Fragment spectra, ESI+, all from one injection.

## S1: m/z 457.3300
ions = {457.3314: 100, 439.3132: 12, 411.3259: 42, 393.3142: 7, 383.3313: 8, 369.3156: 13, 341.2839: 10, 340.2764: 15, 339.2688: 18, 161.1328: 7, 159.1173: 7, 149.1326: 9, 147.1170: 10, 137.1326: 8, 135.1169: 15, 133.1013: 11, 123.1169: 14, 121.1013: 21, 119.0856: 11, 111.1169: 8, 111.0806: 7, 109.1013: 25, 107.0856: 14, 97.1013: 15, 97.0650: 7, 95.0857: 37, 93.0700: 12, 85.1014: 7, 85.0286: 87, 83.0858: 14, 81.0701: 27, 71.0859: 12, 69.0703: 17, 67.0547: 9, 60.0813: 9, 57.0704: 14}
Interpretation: Tentative composition C29H45O4+. This ion alone may not settle the call. Retention 338 s.
Assigned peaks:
  m/z 457.3314 C29H45O4+ (precursor)
  m/z 411.3259 C28H43O2+
  m/z 393.3142 C28H41O+
  m/z 383.3313 C27H43O+
  m/z 369.3156 C26H41O+
  m/z 341.2839 C24H37O+
  m/z 340.2764 C24H36O+•
  m/z 339.2688 C24H35O+
  m/z 161.1328 C12H17+
  m/z 159.1173 C12H15+
  m/z 149.1326 C11H17+
  m/z 147.1170 C11H15+
  m/z 137.1326 C10H17+
  m/z 135.1169 C10H15+
  m/z 123.1169 C9H15+
  m/z 119.0856 C9H11+
  m/z 111.1169 C8H15+
  m/z 111.0806 C7H11O+
  m/z 109.1013 C8H13+
  m/z 107.0856 C8H11+
  m/z 97.1013 C7H13+
  m/z 97.0650 C6H9O+
  m/z 95.0857 C7H11+
  m/z 93.0700 C7H9+
  m/z 85.1014 C6H13+
  m/z 85.0286 C4H5O2+
  m/z 83.0858 C6H11+
  m/z 81.0701 C6H9+
  m/z 71.0859 C5H11+
  m/z 69.0703 C5H9+
  m/z 67.0547 C5H7+
  m/z 57.0704 C4H9+

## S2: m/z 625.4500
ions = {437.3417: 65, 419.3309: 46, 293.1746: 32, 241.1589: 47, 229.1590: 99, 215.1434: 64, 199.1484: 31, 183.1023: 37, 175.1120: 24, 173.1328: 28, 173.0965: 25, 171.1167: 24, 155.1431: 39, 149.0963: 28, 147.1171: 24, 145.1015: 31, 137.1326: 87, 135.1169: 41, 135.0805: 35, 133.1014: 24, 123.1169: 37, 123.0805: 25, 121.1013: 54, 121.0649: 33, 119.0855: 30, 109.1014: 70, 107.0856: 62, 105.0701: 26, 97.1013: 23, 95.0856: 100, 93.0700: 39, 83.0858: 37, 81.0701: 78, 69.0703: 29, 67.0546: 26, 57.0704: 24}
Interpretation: Tentative composition C32H65O11+. This ion alone may not settle the call. Retention 338 s.
Assigned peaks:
  m/z 293.1746 C17H25O4+
  m/z 241.1589 C17H21O+
  m/z 229.1590 C16H21O+
  m/z 215.1434 C15H19O+
  m/z 199.1484 C15H19+
  m/z 183.1023 C10H15O3+
  m/z 175.1120 C12H15O+
  m/z 173.1328 C13H17+
  m/z 173.0965 C12H13O+
  m/z 171.1167 C13H15+
  m/z 155.1431 C10H19O+
  m/z 149.0963 C10H13O+
  m/z 147.1171 C11H15+
  m/z 145.1015 C11H13+
  m/z 137.1326 C10H17+
  m/z 135.1169 C10H15+
  m/z 135.0805 C9H11O+
  m/z 123.1169 C9H15+
  m/z 121.0649 C8H9O+
  m/z 119.0855 C9H11+
  m/z 109.1014 C8H13+
  m/z 107.0856 C8H11+
  m/z 105.0701 C8H9+
  m/z 97.1013 C7H13+
  m/z 95.0856 C7H11+
  m/z 93.0700 C7H9+
  m/z 83.0858 C6H11+
  m/z 81.0701 C6H9+
  m/z 69.0703 C5H9+
  m/z 67.0546 C5H7+
  m/z 57.0704 C4H9+

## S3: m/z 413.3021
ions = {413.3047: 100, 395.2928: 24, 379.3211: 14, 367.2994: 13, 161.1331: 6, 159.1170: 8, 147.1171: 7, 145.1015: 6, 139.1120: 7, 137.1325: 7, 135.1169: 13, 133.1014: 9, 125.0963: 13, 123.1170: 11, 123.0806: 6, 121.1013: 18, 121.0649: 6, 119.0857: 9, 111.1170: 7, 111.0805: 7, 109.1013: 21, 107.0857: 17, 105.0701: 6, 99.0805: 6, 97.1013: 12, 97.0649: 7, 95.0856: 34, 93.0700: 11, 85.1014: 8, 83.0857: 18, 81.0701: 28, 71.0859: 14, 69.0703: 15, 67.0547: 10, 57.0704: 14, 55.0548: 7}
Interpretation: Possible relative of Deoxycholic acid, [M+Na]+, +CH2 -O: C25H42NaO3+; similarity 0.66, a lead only. Tentative formulas, best first: C25H42NaO3+ 0.47; C22H41N2O5+ 0.42. Neutral losses: H2O to 395.2928. Fragments with one fitting formula: 161.1331 C12H17+, 159.1170 C12H15+, 147.1171 C11H15+, 145.1015 C11H13+, 139.1120 C9H15O+, 137.1325 C10H17+, 135.1169 C10H15+, 123.1170 C9H15+, 119.0857 C9H11+, 111.1170 C8H15+, 109.1013 C8H13+, 107.0857 C8H11+, 105.0701 C8H9+, 97.1013 C7H13+, 97.0649 C6H9O+, 95.0856 C7H11+, 93.0700 C7H9+, 85.1014 C6H13+, 83.0857 C6H11+, 81.0701 C6H9+, 71.0859 C5H11+, 69.0703 C5H9+, 67.0547 C5H7+, 57.0704 C4H9+, 55.0548 C4H7+. Retention 338 s.

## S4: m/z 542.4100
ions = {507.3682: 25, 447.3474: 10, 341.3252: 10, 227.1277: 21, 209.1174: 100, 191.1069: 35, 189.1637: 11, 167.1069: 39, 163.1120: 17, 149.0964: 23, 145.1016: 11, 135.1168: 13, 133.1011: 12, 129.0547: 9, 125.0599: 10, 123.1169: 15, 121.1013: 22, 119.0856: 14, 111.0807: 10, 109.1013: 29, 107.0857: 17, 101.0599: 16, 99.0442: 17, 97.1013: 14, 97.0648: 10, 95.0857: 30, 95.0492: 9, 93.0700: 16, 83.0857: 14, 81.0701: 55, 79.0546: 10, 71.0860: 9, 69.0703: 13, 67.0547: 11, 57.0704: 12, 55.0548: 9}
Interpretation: Tentative formulas, best first: C27H62NO5P2+ 0.58. If C27H62NO5P2+: main product ions: 191.1069 C12H15O2+, 189.1637 C14H21+, 167.1069 C10H15O2+, 163.1120 C11H15O+, 149.0964 C10H13O+, 145.1016 C11H13+, 135.1168 C10H15+, 125.0599 C7H9O2+, 123.1169 C9H15+, 119.0856 C9H11+, 111.0807 C7H11O+, 109.1013 C8H13+, 107.0857 C8H11+, 101.0599 C5H9O2+, 99.0442 C5H7O2+, 97.1013 C7H13+, 97.0648 C6H9O+, 95.0857 C7H11+, 95.0492 C6H7O+, 93.0700 C7H9+, 83.0857 C6H11+, 81.0701 C6H9+, 79.0546 C6H7+, 71.0860 C5H11+, 69.0703 C5H9+, 67.0547 C5H7+, 57.0704 C4H9+, 55.0548 C4H7+. Retention 338 s.

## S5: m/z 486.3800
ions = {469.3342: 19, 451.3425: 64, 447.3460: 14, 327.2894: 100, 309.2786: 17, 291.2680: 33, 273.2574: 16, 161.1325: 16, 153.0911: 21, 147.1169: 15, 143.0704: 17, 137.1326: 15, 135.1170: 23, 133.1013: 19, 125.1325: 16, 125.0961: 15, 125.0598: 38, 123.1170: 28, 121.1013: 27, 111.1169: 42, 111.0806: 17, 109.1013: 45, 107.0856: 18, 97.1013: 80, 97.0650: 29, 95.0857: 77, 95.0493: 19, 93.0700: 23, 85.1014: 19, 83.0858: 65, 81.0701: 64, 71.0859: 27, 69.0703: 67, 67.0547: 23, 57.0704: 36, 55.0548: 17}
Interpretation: Tentative composition C27H52NO6+. Retention 338 s.
Assigned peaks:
  m/z 451.3425 C27H47O5+
  m/z 327.2894 C20H39O3+
  m/z 309.2786 C20H37O2+
  m/z 291.2680 C20H35O+
  m/z 161.1325 C12H17+
  m/z 153.0911 C9H13O2+
  m/z 147.1169 C11H15+
  m/z 143.0704 C7H11O3+
  m/z 137.1326 C10H17+
  m/z 135.1170 C10H15+
  m/z 125.1325 C9H17+
  m/z 125.0598 C7H9O2+
  m/z 123.1170 C9H15+
  m/z 111.1169 C8H15+
  m/z 111.0806 C7H11O+
  m/z 109.1013 C8H13+
  m/z 107.0856 C8H11+
  m/z 97.1013 C7H13+
  m/z 97.0650 C6H9O+
  m/z 95.0857 C7H11+
  m/z 95.0493 C6H7O+
  m/z 93.0700 C7H9+
  m/z 85.1014 C6H13+
  m/z 83.0858 C6H11+
  m/z 81.0701 C6H9+
  m/z 71.0859 C5H11+
  m/z 69.0703 C5H9+
  m/z 67.0547 C5H7+
  m/z 57.0704 C4H9+
  m/z 55.0548 C4H7+

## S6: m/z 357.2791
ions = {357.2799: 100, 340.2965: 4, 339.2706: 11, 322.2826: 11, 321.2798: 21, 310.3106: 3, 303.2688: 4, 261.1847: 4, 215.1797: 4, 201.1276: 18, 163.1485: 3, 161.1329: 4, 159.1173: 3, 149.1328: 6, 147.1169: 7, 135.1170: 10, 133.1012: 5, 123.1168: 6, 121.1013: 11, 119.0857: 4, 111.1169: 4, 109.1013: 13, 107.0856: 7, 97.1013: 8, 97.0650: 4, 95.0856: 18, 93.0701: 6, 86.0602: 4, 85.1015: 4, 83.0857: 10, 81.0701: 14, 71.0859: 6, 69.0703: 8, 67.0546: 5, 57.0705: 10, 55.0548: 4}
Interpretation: Composition C24H37O2+; not identified further. Retention 338 s.
Assigned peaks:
  m/z 357.2799 C24H37O2+ (precursor)
  m/z 303.2688 C21H35O+
  m/z 261.1847 C17H25O2+
  m/z 215.1797 C16H23+
  m/z 201.1276 C14H17O+
  m/z 163.1485 C12H19+
  m/z 161.1329 C12H17+
  m/z 159.1173 C12H15+
  m/z 149.1328 C11H17+
  m/z 147.1169 C11H15+
  m/z 135.1170 C10H15+
  m/z 123.1168 C9H15+
  m/z 119.0857 C9H11+
  m/z 111.1169 C8H15+
  m/z 109.1013 C8H13+
  m/z 107.0856 C8H11+
  m/z 97.1013 C7H13+
  m/z 97.0650 C6H9O+
  m/z 95.0856 C7H11+
  m/z 93.0701 C7H9+
  m/z 85.1015 C6H13+
  m/z 83.0857 C6H11+
  m/z 81.0701 C6H9+
  m/z 71.0859 C5H11+
  m/z 69.0703 C5H9+
  m/z 67.0546 C5H7+
  m/z 57.0705 C4H9+
  m/z 55.0548 C4H7+

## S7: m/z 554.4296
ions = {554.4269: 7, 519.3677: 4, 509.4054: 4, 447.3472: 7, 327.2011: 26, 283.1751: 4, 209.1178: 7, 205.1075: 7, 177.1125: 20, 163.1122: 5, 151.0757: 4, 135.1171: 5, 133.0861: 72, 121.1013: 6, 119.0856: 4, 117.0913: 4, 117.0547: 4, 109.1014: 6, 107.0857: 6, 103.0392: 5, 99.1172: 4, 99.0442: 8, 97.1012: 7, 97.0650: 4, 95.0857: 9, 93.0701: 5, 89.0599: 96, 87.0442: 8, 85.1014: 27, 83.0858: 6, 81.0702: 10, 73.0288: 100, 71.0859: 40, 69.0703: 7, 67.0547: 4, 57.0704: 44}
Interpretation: Tentative composition C28H60NO9+. A better scan would help confirm this. Retention 339 s.
Chance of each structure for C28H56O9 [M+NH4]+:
  CCCCCCCCCCCCCC(=O)OCCOCCOCCOCCOCCOCCOCCO (0.16)
  other (0.84)
Assigned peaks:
  m/z 554.4269 C28H60NO9+ (precursor)
  m/z 509.4054 C27H57O8+
  m/z 327.2011 C14H31O8+
  m/z 209.1178 C12H17O3+
  m/z 205.1075 C9H17O5+
  m/z 177.1125 C8H17O4+
  m/z 163.1122 C11H15O+
  m/z 135.1171 C10H15+
  m/z 119.0856 C9H11+
  m/z 109.1014 C8H13+
  m/z 107.0857 C8H11+
  m/z 103.0392 C4H7O3+
  m/z 99.1172 C7H15+
  m/z 99.0442 C5H7O2+
  m/z 97.1012 C7H13+
  m/z 95.0857 C7H11+
  m/z 93.0701 C7H9+
  m/z 89.0599 C4H9O2+
  m/z 87.0442 C4H7O2+
  m/z 85.1014 C6H13+
  m/z 83.0858 C6H11+
  m/z 81.0702 C6H9+
  m/z 73.0288 C3H5O2+
  m/z 71.0859 C5H11+
  m/z 69.0703 C5H9+
  m/z 57.0704 C4H9+

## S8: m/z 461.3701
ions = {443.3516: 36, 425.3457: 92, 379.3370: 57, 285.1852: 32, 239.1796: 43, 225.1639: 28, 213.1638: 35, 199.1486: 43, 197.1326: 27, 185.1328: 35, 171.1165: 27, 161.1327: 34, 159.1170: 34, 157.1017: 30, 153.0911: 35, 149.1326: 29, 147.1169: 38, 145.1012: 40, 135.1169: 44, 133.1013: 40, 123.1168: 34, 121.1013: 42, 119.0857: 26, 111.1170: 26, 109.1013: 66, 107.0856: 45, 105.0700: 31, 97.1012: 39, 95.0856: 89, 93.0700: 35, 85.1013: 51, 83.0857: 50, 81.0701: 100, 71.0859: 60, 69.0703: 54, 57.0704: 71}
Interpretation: Fragments with one fitting formula: 171.1165 C13H15+, 161.1327 C12H17+, 159.1170 C12H15+, 157.1017 C12H13+, 149.1326 C11H17+, 147.1169 C11H15+, 145.1012 C11H13+, 135.1169 C10H15+, 123.1168 C9H15+, 119.0857 C9H11+, 111.1170 C8H15+, 109.1013 C8H13+, 107.0856 C8H11+, 105.0700 C8H9+, 97.1012 C7H13+, 95.0856 C7H11+, 93.0700 C7H9+, 85.1013 C6H13+, 83.0857 C6H11+, 81.0701 C6H9+, 71.0859 C5H11+, 69.0703 C5H9+, 57.0704 C4H9+. Retention 340 s.

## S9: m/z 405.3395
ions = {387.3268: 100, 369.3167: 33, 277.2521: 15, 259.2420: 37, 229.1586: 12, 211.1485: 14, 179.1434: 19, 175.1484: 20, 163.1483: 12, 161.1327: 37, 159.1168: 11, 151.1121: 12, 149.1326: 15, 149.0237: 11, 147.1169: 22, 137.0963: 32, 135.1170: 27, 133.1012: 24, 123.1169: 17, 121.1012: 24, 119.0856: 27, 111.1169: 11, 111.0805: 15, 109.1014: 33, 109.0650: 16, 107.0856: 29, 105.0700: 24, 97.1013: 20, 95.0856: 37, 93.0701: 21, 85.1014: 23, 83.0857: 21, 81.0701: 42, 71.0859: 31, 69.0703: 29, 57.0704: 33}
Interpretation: Fragments with one fitting formula: 163.1483 C12H19+, 161.1327 C12H17+, 159.1168 C12H15+, 151.1121 C10H15O+, 149.1326 C11H17+, 147.1169 C11H15+, 137.0963 C9H13O+, 135.1170 C10H15+, 123.1169 C9H15+, 119.0856 C9H11+, 111.1169 C8H15+, 109.1014 C8H13+, 109.0650 C7H9O+, 107.0856 C8H11+, 105.0700 C8H9+, 97.1013 C7H13+, 95.0856 C7H11+, 93.0701 C7H9+, 85.1014 C6H13+, 83.0857 C6H11+, 81.0701 C6H9+, 71.0859 C5H11+, 69.0703 C5H9+, 57.0704 C4H9+. Retention 340 s.

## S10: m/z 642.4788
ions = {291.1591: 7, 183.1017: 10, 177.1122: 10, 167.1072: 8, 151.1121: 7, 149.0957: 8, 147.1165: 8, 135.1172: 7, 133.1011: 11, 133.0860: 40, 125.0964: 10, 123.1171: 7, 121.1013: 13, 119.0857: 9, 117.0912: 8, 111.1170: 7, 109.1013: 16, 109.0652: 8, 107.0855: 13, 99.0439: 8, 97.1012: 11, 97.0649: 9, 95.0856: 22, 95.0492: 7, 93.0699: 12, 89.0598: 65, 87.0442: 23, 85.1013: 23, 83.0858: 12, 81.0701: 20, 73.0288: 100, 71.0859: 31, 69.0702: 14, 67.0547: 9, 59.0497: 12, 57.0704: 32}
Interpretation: C32H68NO11+; most likely C32H64O11 as [M+NH4]+. No structure assigned. A better scan would help confirm this. Retention 341 s.
Chance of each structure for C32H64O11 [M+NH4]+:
  CCCCCCCCCCCCCOCCOCCOCCOCCOCCOCCOCCOCCOCCOC=O (in silico) (0.13)
  CCCCCCCCCCCCCOCCOCCOCCOCCOCCOCCOCCOCCOCCC(=O)O (0.05)
  other (0.82)
Assigned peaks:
  m/z 291.1591 C17H23O4+
  m/z 183.1017 C10H15O3+
  m/z 177.1122 C8H17O4+
  m/z 167.1072 C10H15O2+
  m/z 151.1121 C10H15O+
  m/z 149.0957 C10H13O+
  m/z 147.1165 C11H15+
  m/z 135.1172 C10H15+
  m/z 123.1171 C9H15+
  m/z 119.0857 C9H11+
  m/z 117.0912 C6H13O2+
  m/z 111.1170 C8H15+
  m/z 109.1013 C8H13+
  m/z 109.0652 C7H9O+
  m/z 107.0855 C8H11+
  m/z 99.0439 C5H7O2+
  m/z 97.1012 C7H13+
  m/z 97.0649 C6H9O+
  m/z 95.0856 C7H11+
  m/z 95.0492 C6H7O+
  m/z 93.0699 C7H9+
  m/z 89.0598 C4H9O2+
  m/z 87.0442 C4H7O2+
  m/z 85.1013 C6H13+
  m/z 83.0858 C6H11+
  m/z 81.0701 C6H9+
  m/z 73.0288 C3H5O2+
  m/z 71.0859 C5H11+
  m/z 69.0702 C5H9+
  m/z 67.0547 C5H7+
  m/z 59.0497 C3H7O+
  m/z 57.0704 C4H9+

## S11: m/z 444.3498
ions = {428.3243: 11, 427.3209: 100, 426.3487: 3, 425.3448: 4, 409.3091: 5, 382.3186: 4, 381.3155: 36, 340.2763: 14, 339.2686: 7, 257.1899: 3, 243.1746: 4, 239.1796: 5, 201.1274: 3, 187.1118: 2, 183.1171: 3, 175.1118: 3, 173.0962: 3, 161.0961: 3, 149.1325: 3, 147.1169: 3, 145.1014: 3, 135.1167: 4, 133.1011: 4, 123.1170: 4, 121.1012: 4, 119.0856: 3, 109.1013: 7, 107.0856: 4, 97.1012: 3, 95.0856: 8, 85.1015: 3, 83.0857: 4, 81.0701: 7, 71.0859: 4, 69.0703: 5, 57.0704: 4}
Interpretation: Fragments with one fitting formula: 109.1013 C8H13+, 95.0856 C7H11+, 81.0701 C6H9+, 69.0703 C5H9+. Retention 341 s.

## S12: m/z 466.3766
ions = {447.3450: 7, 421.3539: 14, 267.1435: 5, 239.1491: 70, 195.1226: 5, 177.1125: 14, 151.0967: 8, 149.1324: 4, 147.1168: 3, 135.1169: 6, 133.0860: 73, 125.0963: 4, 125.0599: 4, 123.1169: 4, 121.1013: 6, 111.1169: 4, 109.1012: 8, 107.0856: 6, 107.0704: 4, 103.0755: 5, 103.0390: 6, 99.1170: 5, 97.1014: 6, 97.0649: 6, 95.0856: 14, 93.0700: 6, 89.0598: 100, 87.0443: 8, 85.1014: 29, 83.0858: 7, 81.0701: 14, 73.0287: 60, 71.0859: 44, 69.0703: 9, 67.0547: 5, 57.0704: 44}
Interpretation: Tentative composition C24H52NO7+. A better scan would help confirm this. Retention 341 s.
Chance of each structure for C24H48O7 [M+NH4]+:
  CCCCCCCCCCCCCC(=O)OCCOCCOCCOCCOCCO (0.04)
  CCCCCCCCCCCCCOCCOCCOCCOCCOCCOC=O (in silico) (0.04)
  CCCCCCCCCCCCOCCOCCOCCOCCOCCOC(C)=O (0.03)
  other (0.89)
Assigned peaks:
  m/z 421.3539 C23H49O6+
  m/z 267.1435 C11H23O7+
  m/z 239.1491 C10H23O6+
  m/z 195.1226 C8H19O5+
  m/z 151.0967 C6H15O4+
  m/z 149.1324 C11H17+
  m/z 135.1169 C10H15+
  m/z 123.1169 C9H15+
  m/z 109.1012 C8H13+
  m/z 107.0856 C8H11+
  m/z 103.0755 C5H11O2+
  m/z 103.0390 C4H7O3+
  m/z 99.1170 C7H15+
  m/z 97.1014 C7H13+
  m/z 97.0649 C6H9O+
  m/z 95.0856 C7H11+
  m/z 93.0700 C7H9+
  m/z 87.0443 C4H7O2+
  m/z 85.1014 C6H13+
  m/z 83.0858 C6H11+
  m/z 81.0701 C6H9+
  m/z 73.0287 C3H5O2+
  m/z 71.0859 C5H11+
  m/z 69.0703 C5H9+
  m/z 67.0547 C5H7+
  m/z 57.0704 C4H9+

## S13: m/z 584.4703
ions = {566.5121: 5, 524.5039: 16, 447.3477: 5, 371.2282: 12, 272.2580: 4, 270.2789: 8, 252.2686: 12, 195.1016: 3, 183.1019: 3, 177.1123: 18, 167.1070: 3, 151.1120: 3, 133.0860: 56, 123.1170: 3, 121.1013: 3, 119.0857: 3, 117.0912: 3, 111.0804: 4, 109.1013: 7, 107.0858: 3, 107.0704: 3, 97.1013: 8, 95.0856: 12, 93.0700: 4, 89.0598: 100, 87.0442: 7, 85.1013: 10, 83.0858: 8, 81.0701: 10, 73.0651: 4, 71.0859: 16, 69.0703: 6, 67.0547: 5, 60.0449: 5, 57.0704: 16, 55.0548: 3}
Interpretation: Tentatively CCCCCCCCCCCCCCOCCOCCOCCOCCOCCOCCOCCOCCO or a related isomer (C30H62O9, [M+NH4]+). Likely class: Organooxygen compounds. A better scan would help confirm this. Retention 341 s.
Chance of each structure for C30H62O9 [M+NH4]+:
  CCCCCCCCCCCCCCOCCOCCOCCOCCOCCOCCOCCOCCO (0.64)
  other (0.36)
Assigned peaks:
  m/z 371.2282 C16H35O9+
  m/z 272.2580 C16H34NO2+
  m/z 270.2789 C17H36NO+
  m/z 252.2686 C17H34N+
  m/z 177.1123 C8H17O4+
  m/z 109.1013 C8H13+
  m/z 97.1013 C7H13+
  m/z 95.0856 C7H11+
  m/z 89.0598 C4H9O2+
  m/z 87.0442 C4H7O2+
  m/z 85.1013 C6H13+
  m/z 83.0858 C6H11+
  m/z 81.0701 C6H9+
  m/z 73.0651 C4H9O+
  m/z 71.0859 C5H11+
  m/z 69.0703 C5H9+
  m/z 67.0547 C5H7+
  m/z 57.0704 C4H9+

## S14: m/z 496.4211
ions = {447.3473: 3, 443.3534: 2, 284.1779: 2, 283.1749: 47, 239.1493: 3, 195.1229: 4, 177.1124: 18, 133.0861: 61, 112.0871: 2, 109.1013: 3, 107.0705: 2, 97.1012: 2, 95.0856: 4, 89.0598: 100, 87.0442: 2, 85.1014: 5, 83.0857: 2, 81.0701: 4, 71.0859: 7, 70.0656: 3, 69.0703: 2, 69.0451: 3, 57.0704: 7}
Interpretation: C26H58NO7+; most likely C26H54O7 as [M+NH4]+. No structure assigned. Retention 342 s.
Chance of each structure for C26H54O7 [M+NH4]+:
  3,6,9,12,15,18-Hexaoxadotriacontan-1-ol, CCCCCCCCCCCCCCOCCOCCOCCOCCOCCOCCO (0.30)
  CCCCCCCCCCCCC(C)OCCOCCOCCOCCOCCOCCO (in silico) (0.07)
  other (0.63)
Assigned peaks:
  m/z 283.1749 C12H27O7+
  m/z 195.1229 C8H19O5+
  m/z 85.1014 C6H13+
  m/z 71.0859 C5H11+
  m/z 57.0704 C4H9+

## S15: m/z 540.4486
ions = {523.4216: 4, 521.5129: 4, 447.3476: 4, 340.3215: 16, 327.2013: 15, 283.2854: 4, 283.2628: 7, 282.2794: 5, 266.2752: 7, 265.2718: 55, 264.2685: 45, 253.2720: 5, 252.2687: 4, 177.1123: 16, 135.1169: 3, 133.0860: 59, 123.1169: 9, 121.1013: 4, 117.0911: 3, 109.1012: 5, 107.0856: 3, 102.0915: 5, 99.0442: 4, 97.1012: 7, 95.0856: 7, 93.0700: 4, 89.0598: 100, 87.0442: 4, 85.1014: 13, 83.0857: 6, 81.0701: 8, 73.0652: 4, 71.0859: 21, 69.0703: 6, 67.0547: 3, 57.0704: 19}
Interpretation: Tentative composition C28H62NO8+. Likely class: Organooxygen compounds. A better scan would help confirm this. Retention 342 s.
Assigned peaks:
  m/z 327.2013 C14H31O8+
  m/z 283.2628 C18H35O2+
  m/z 282.2794 C18H36NO+
  m/z 264.2685 C18H34N+
  m/z 123.1169 C9H15+
  m/z 109.1012 C8H13+
  m/z 97.1012 C7H13+
  m/z 95.0856 C7H11+
  m/z 93.0700 C7H9+
  m/z 85.1014 C6H13+
  m/z 83.0857 C6H11+
  m/z 81.0701 C6H9+
  m/z 73.0652 C4H9O+
  m/z 71.0859 C5H11+
  m/z 69.0703 C5H9+
  m/z 57.0704 C4H9+

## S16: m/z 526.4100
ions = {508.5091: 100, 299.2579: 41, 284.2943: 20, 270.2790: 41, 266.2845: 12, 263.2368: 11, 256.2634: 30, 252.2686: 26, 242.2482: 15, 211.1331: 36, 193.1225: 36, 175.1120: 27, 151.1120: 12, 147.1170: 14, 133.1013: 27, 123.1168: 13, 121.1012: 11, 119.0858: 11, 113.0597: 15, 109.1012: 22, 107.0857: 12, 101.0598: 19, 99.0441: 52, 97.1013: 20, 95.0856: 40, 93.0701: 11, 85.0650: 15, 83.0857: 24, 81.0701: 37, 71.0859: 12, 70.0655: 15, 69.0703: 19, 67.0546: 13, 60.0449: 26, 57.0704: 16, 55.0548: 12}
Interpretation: Composition C30H56NO6+; not identified further. A better scan would help confirm this. Retention 342 s.
Assigned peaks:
  m/z 299.2579 C18H35O3+
  m/z 284.2943 C18H38NO+
  m/z 270.2790 C17H36NO+
  m/z 266.2845 C18H36N+
  m/z 263.2368 C18H31O+
  m/z 256.2634 C16H34NO+
  m/z 252.2686 C17H34N+
  m/z 242.2482 C15H32NO+
  m/z 211.1331 C12H19O3+
  m/z 193.1225 C12H17O2+
  m/z 175.1120 C12H15O+
  m/z 151.1120 C10H15O+
  m/z 147.1170 C11H15+
  m/z 123.1168 C9H15+
  m/z 119.0858 C9H11+
  m/z 113.0597 C6H9O2+
  m/z 109.1012 C8H13+
  m/z 107.0857 C8H11+
  m/z 101.0598 C5H9O2+
  m/z 99.0441 C5H7O2+
  m/z 97.1013 C7H13+
  m/z 95.0856 C7H11+
  m/z 93.0701 C7H9+
  m/z 85.0650 C5H9O+
  m/z 83.0857 C6H11+
  m/z 81.0701 C6H9+
  m/z 71.0859 C5H11+
  m/z 69.0703 C5H9+
  m/z 67.0546 C5H7+
  m/z 57.0704 C4H9+
  m/z 55.0548 C4H7+

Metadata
Sample origin: Homo sapiens
Mass spectrometer: Q Exactive
Sample: clinical group: healthy; method: C18 positive ESI, Q Exactive; material: anal region; extract: ethanol-water (9:1)
Data set: Amerindians UrbanizationGradient
